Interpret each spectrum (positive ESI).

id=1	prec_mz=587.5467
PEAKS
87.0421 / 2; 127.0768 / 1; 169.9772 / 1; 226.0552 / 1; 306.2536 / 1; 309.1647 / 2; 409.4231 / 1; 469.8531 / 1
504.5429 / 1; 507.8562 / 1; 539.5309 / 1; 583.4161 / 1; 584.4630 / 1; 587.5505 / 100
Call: The ion is C36H72N2NaO2+. Another ion of the same compound would help confirm this. RT 747 s.

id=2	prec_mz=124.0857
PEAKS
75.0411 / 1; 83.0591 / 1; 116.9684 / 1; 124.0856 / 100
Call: The ion is C6H10N3+. A better scan would help confirm this. RT 748 s.

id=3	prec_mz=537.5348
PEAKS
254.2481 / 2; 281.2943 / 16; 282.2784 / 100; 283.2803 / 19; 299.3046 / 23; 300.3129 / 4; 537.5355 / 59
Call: Tentatively N-[2-(hexadecanoylamino)ethyl]hexadecanamide, CCCCCCCCCCCCCCCC(=O)NCCNC(=O)CCCCCCCCCCCCCCC or a related isomer (C34H68N2O2, [M+H]+). Estimated probability 0.68. RT 753 s.
Chance of each structure for C34H68N2O2 [M+H]+: N-[2-(hexadecanoylamino)ethyl]hexadecanamide, CCCCCCCCCCCCCCCC(=O)NCCNC(=O)CCCCCCCCCCCCCCC, p=0.68; not listed, p=0.32
Peak formulas, by exact mass: m/z 281.2943 C18H37N2+; m/z 282.2784 C18H36NO+; m/z 299.3046 C18H39N2O+; m/z 537.5355 precursor

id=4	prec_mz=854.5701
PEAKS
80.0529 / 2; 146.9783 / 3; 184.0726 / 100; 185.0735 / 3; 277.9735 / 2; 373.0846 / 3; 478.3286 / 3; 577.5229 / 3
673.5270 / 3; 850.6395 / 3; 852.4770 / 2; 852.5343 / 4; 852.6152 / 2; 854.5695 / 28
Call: Best ion formula, uncertain: C50H81NO8P+. Estimated probability 0.75. RT 756 s.
Peak formulas, by exact mass: m/z 184.0726 C5H15NO4P+; m/z 854.5695 precursor

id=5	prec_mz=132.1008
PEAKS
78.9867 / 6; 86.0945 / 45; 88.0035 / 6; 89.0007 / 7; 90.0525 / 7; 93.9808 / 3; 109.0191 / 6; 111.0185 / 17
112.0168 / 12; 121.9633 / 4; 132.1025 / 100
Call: Mass differences fit C3H6 to 90.0525, CH2O2 to 86.0945. Small ions: 86.0945 C5H12N+. Possible markers: 86.0945 (leucine or isoleucine immonium). No formula scored well. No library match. RT 761 s.

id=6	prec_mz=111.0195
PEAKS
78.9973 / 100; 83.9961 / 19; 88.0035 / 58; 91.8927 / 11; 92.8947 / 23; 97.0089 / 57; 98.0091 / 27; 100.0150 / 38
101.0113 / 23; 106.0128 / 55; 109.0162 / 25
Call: The ion is C2H8O3P+. A better scan would help confirm this. Some main peaks are unassigned, so the spectrum may be mixed. RT 766 s.

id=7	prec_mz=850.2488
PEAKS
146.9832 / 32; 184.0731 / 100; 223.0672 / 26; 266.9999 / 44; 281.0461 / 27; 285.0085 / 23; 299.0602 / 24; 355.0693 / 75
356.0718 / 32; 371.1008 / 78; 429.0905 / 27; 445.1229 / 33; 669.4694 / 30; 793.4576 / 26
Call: Likely siloxane background ion. A better scan would help confirm this. Estimated probability 0.93. RT 773 s.

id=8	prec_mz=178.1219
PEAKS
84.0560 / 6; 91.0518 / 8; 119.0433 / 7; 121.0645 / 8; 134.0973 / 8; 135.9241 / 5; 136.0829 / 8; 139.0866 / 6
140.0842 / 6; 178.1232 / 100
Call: Best ion formula, uncertain: C11H16NO+. RT 779 s.

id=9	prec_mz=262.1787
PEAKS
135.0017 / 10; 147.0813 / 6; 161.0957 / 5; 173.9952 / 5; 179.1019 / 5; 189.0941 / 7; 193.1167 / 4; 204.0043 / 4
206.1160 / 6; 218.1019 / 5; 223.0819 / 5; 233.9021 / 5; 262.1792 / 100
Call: Best ion formula, uncertain: C16H24NO2+. A better scan would help confirm this. RT 779 s.

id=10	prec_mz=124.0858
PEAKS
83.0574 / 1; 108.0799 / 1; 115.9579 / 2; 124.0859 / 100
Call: The ion is C6H10N3+. A better scan would help confirm this. RT 783 s.

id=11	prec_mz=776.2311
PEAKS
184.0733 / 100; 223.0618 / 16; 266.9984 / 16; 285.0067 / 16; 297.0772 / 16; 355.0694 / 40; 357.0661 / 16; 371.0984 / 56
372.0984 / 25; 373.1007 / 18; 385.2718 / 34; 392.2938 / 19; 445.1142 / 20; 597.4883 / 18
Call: Likely siloxane background ion. A better scan would help confirm this. Estimated probability 0.93. RT 784 s.

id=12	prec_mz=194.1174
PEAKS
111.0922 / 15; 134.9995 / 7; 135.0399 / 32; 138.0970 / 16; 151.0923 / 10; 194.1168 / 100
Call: Best ion formula, uncertain: C11H16NO2+. RT 785 s.

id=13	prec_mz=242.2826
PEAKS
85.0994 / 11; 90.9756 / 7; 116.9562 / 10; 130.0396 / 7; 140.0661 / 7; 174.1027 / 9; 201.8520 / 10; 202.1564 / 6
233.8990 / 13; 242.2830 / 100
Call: Best ion formula, uncertain: C16H36N+. RT 786 s.

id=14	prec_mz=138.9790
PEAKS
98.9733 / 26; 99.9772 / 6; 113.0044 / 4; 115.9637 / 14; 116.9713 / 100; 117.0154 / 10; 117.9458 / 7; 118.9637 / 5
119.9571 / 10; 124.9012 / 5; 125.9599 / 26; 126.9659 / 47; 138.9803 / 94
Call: Likely inorganic or metal-containing ion. Estimated probability 0.80. RT 799 s.

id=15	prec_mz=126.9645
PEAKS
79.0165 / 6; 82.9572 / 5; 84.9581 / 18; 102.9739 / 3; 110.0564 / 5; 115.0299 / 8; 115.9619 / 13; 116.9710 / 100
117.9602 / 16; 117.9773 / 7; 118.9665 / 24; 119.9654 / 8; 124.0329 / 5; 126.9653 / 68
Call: Likely inorganic or metal-containing ion. Estimated probability 0.80. RT 799 s.

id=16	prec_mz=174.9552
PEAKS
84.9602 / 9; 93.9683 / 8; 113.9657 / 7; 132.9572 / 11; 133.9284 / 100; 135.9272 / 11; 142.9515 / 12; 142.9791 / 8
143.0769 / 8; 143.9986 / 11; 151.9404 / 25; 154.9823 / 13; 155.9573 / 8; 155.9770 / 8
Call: Likely inorganic or metal-containing ion. A better scan would help confirm this. Estimated probability 0.78. RT 801 s.

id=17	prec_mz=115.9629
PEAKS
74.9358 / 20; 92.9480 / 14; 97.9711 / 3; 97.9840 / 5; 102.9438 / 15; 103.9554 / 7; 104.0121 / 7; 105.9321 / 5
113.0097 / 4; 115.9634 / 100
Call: Likely inorganic or metal-containing ion. A better scan would help confirm this. Estimated probability 0.67. RT 802 s.

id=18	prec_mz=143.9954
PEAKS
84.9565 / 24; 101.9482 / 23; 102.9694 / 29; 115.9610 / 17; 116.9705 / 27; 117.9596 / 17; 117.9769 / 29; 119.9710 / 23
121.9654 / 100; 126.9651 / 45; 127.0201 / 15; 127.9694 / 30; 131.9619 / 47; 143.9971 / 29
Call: Likely inorganic or metal-containing ion. A better scan would help confirm this. Estimated probability 0.78. RT 802 s.

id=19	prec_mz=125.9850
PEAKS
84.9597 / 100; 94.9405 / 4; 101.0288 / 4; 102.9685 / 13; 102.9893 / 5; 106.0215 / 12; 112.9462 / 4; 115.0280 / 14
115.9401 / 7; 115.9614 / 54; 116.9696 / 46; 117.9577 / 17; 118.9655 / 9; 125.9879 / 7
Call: Likely inorganic or metal-containing ion. Estimated probability 0.80. RT 803 s.

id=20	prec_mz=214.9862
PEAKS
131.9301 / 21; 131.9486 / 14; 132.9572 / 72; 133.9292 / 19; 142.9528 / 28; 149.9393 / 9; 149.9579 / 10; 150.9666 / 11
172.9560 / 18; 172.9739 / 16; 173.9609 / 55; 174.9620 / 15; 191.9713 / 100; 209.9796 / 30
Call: Likely inorganic or metal-containing ion. Estimated probability 0.80. RT 806 s.

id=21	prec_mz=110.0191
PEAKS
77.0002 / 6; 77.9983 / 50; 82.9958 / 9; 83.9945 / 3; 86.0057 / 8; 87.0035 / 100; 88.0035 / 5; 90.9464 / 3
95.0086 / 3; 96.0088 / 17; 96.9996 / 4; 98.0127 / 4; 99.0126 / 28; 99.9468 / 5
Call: Likely magnesium adduct ion: MgC2H7O2Na+. Estimated probability 0.81. RT 809 s.

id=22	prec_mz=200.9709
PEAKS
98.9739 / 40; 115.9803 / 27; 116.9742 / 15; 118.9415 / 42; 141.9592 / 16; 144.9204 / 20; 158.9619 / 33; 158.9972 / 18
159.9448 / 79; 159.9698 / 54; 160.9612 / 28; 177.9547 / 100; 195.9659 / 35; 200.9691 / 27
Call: Likely inorganic or metal-containing ion. A better scan would help confirm this. Estimated probability 0.78. RT 811 s.

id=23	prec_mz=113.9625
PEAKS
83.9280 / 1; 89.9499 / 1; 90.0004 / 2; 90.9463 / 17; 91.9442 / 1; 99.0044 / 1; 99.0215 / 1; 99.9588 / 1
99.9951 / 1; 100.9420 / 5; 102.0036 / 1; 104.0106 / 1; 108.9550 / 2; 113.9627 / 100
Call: Likely inorganic or metal-containing ion. A better scan would help confirm this. Estimated probability 0.76. RT 812 s.

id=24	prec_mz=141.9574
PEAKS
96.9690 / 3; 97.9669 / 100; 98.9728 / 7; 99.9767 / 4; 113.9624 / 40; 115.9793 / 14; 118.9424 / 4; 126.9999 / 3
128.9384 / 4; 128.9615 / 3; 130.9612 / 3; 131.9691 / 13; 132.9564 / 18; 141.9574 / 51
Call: Likely inorganic or metal-containing ion. Estimated probability 0.80. RT 819 s.

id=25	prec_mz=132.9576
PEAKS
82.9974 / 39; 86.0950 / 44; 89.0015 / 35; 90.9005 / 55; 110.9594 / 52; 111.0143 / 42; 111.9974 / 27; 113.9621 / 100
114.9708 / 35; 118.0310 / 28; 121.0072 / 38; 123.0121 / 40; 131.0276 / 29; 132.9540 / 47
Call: Likely iron adduct ion: FeC2H5O3+. A better scan would help confirm this. Estimated probability 0.95. RT 821 s.

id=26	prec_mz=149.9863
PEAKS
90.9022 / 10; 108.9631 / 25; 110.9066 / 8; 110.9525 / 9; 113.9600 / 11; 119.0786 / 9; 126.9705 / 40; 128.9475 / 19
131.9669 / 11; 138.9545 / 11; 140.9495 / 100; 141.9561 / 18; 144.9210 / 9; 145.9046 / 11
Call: Likely inorganic or metal-containing ion. A better scan would help confirm this. Estimated probability 0.76. RT 822 s.

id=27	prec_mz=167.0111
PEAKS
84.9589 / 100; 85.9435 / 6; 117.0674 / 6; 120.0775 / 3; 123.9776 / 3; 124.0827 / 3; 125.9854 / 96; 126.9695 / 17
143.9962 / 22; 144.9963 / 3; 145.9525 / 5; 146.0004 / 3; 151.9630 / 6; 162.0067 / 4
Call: Likely inorganic or metal-containing ion. A better scan would help confirm this. Estimated probability 0.71. RT 823 s.

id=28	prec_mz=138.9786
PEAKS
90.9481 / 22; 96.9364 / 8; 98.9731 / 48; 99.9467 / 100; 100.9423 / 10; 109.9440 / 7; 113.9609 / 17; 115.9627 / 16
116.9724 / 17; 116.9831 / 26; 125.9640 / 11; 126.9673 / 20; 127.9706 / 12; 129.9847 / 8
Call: Likely inorganic or metal-containing ion. Estimated probability 0.80. RT 824 s.

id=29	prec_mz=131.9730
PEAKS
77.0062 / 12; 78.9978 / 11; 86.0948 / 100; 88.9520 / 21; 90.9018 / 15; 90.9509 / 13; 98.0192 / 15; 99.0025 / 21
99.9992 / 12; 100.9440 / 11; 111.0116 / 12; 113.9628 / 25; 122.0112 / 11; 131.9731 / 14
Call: Likely iron adduct ion: FeC2H6NO2+. A better scan would help confirm this. Estimated probability 0.92. RT 824 s.

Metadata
Source: Mus musculus
MS platform: Bruker impact HD (Q-TOF)
Study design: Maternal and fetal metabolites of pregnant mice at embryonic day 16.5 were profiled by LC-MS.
Sample: time: embryonic day 16.5
Title: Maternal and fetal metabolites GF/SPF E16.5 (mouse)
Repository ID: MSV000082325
